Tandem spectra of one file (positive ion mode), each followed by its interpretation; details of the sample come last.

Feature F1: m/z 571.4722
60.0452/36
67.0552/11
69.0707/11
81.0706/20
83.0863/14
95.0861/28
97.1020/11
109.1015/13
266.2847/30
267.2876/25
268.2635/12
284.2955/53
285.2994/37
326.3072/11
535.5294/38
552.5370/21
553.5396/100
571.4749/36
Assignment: By mass alone: 109.1015 C8H13+, 97.1020 C7H13+, 95.0861 C7H11+, 83.0863 C6H11+, 81.0706 C6H9+, 69.0707 C5H9+, 60.0452 C2H6NO+. Retention 13.4 min.

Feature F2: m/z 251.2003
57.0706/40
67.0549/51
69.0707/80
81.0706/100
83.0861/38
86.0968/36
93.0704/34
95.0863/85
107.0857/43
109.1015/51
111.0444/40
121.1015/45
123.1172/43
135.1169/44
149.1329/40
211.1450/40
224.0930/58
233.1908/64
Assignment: Neutral losses: H2O to 233.1908. By mass alone: 149.1329 C11H17+, 135.1169 C10H15+, 123.1172 C9H15+, 121.1015 C9H13+, 111.0444 C6H7O2+, 109.1015 C8H13+, 107.0857 C8H11+, 95.0863 C7H11+, 93.0704 C7H9+, 86.0968 C5H12N+, 83.0861 C6H11+, 81.0706 C6H9+, 69.0707 C5H9+, 67.0549 C5H7+, 57.0706 C4H9+. Often a marker: 86.0968 (leucine or isoleucine immonium); isomers are possible. Retention 13.4 min.

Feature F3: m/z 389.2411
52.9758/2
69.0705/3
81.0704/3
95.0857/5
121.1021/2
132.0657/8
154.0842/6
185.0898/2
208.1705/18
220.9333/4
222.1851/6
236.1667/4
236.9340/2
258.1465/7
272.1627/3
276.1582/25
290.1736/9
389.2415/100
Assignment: By mass alone: 132.0657 C5H10NO3+, 121.1021 C9H13+, 95.0857 C7H11+, 81.0704 C6H9+, 69.0705 C5H9+. Retention 13.4 min.

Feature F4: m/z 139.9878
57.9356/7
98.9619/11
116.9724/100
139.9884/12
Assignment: Reads as inorganic or metal-containing ion. Estimated probability 0.80. Retention 13.4 min.

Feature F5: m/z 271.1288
57.0707/12 = C4H9+
69.0706/11 = C5H9+
93.0704/9 = C7H9+
95.0858/14 = C7H11+
109.1012/17 = C8H13+
149.0719/8 = C8H9N2O+
151.0868/33 = C8H11N2O+
159.1169/11
161.1328/10
175.1484/11
193.0979/30 = C10H13N2O2+
211.1083/16 = C10H15N2O3+
215.1794/9
242.1560/10
243.1579/100
253.1188/15 = C12H17N2O4+
253.1955/14
254.1013/9
Assignment: Best ion formula, uncertain: C12H19N2O5+. This scan alone may not settle the call. Estimated probability 0.77. Retention 13.4 min.

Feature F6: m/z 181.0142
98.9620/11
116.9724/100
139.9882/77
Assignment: Reads as inorganic or metal-containing ion. Estimated probability 0.80. Retention 13.4 min.

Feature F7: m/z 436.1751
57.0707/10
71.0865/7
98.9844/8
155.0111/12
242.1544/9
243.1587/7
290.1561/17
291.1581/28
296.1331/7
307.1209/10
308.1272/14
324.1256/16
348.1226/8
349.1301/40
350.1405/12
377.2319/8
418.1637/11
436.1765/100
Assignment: Best ion formula, uncertain: C25H26NO6+. This scan alone may not settle the call. Retention 13.4 min.

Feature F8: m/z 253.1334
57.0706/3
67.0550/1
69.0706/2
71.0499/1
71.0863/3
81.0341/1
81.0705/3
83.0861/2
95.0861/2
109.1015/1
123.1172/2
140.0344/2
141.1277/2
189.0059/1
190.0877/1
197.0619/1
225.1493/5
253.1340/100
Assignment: By mass alone: 141.1277 C9H17O+, 123.1172 C9H15+, 109.1015 C8H13+, 95.0861 C7H11+, 83.0861 C6H11+, 81.0705 C6H9+, 81.0341 C5H5O+, 71.0863 C5H11+, 71.0499 C4H7O+, 69.0706 C5H9+, 67.0550 C5H7+, 57.0706 C4H9+. Retention 13.4 min.

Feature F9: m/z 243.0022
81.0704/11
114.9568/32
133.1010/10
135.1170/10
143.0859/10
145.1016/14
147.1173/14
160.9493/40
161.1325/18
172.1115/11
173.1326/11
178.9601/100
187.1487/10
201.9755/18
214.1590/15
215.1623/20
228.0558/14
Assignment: Reads as inorganic or metal-containing ion. This scan alone may not settle the call. Estimated probability 0.78. Retention 13.4 min.

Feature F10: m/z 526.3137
57.0705/9 = C4H9+
60.0453/18 = C2H6NO+
71.0862/10 = C5H11+
81.0706/15 = C6H9+
83.0860/10 = C6H11+
88.0401/32 = C3H6NO2+
89.0602/9 = C4H9O2+
95.0861/18 = C7H11+
106.0503/12 = C3H8NO3+
142.0272/28 = C2H9NO4P+
155.0112/25 = C3H8O5P+
270.2787/10
312.2897/14
313.2938/20
341.3058/100 = C21H41O3+
354.3007/8 = C21H40NO3+
507.4998/21
508.5079/18
Assignment: Likely the lipid LPS 18:0 (C24H48NO9P, [M+H]+). Estimated probability 0.75. Retention 13.4 min.

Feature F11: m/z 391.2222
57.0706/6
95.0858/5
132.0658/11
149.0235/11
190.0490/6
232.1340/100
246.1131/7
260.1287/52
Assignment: Candidate ion formulas, none certain: C21H31N2O5+, score 0.61. Top candidate: [M+H]+ of C21H30N2O5. Under C21H31N2O5+: fragments: 260.1287 C15H18NO3+, 246.1131 C14H16NO3+, 232.1340 C14H18NO2+, 149.0235 C8H5O3+, 132.0658 C5H10NO3+, 95.0858 C7H11+, 57.0706 C4H9+. Retention 13.4 min.

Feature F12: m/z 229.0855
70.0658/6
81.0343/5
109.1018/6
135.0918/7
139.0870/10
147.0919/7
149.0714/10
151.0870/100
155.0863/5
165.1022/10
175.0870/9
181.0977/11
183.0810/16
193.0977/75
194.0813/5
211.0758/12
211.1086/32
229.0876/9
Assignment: Best ion formula, uncertain: C14H13O3+. Retention 13.4 min.

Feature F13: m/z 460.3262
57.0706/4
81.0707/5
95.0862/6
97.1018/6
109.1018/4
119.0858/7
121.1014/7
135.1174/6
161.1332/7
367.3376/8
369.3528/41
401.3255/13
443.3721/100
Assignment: By mass alone: 161.1332 C12H17+, 135.1174 C10H15+, 121.1014 C9H13+, 119.0858 C9H11+, 97.1018 C7H13+, 95.0862 C7H11+. Retention 13.4 min.

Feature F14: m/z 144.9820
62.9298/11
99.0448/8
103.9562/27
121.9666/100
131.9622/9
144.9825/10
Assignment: Reads as inorganic or metal-containing ion. Estimated probability 0.80. Retention 13.4 min.

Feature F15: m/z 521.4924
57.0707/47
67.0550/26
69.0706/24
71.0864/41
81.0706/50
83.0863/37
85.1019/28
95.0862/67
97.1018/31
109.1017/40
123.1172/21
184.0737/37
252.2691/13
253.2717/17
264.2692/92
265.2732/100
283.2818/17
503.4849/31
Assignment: Neutral losses: H2O to 503.4849. By mass alone: 123.1172 C9H15+, 109.1017 C8H13+, 97.1018 C7H13+, 95.0862 C7H11+, 85.1019 C6H13+, 83.0863 C6H11+, 81.0706 C6H9+, 71.0864 C5H11+, 69.0706 C5H9+, 67.0550 C5H7+, 57.0707 C4H9+. Retention 13.4 min.

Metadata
Source given for the study: cereal vinegar sediment (food)
Acquired on: Q Exactive HF-X
Preparation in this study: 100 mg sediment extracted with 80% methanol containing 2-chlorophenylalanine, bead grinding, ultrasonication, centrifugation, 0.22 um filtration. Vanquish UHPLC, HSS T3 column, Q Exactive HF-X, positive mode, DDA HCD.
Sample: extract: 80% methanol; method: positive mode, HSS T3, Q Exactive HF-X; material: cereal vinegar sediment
Title: LC-MS raw data for cereal vinegar sediments
Accession: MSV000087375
